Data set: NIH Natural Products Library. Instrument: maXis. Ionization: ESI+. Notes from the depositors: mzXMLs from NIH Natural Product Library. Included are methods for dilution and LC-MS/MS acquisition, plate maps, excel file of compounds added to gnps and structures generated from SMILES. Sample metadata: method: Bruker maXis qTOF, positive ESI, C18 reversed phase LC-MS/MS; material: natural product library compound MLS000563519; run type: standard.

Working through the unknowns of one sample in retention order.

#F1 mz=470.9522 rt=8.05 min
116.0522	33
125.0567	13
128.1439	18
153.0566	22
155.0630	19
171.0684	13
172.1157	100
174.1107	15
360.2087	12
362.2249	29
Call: Low-mass fragments fit 128.1439 C8H18N+.

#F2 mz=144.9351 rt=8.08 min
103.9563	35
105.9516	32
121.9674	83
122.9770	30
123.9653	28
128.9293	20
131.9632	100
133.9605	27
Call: Likely inorganic or metal-containing ion. Estimated probability 0.80.

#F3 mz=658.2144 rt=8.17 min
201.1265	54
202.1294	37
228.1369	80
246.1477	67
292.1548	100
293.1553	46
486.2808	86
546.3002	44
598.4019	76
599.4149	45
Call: No annotation.
